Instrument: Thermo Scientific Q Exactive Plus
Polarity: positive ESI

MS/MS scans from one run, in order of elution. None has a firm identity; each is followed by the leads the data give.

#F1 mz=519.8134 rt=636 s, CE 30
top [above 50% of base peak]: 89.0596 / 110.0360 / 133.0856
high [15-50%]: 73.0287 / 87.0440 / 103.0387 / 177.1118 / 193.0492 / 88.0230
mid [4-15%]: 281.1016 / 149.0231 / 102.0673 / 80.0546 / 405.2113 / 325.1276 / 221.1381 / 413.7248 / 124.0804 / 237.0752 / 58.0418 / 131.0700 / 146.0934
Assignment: Low-mass fragments fit 131.0700 C6H11O3+, 103.0387 C4H7O3+, 89.0596 C4H9O2+, 87.0440 C4H7O2+, 73.0287 C3H5O2+. The spectrum may be mixed.

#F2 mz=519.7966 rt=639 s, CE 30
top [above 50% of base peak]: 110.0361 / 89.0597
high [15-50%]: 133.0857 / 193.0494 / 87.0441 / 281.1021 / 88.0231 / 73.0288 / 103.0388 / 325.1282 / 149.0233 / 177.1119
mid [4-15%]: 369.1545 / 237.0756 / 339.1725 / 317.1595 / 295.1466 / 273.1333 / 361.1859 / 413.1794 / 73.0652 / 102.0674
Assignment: Low-mass fragments fit 103.0388 C4H7O3+, 89.0597 C4H9O2+, 87.0441 C4H7O2+, 73.0652 C4H9O+, 73.0288 C3H5O2+. The spectrum may be mixed.

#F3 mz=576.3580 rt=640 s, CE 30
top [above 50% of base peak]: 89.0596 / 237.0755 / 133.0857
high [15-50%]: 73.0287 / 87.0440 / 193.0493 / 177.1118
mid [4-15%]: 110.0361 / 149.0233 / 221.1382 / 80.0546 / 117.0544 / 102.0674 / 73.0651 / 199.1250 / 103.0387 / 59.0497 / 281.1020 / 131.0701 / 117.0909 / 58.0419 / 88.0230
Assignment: Ion formula probably C25H54NO13+. The call may need more than this one scan. The spectrum may be mixed.
Peaks: 59.0497 C3H7O+; 73.0287 C3H5O2+; 73.0651 C4H9O+; 87.0440 C4H7O2+; 89.0596 C4H9O2+; 103.0387 C4H7O3+; 110.0361 C6H6O2+•; 117.0544 C5H9O3+; 117.0909 C6H13O2+; 131.0701 C6H11O3+; 149.0233 C8H5O3+; 177.1118 C8H17O4+; 193.0493 C10H9O4+; 221.1382 C10H21O5+; 237.0755 C12H13O5+; 281.1020 C14H17O6+
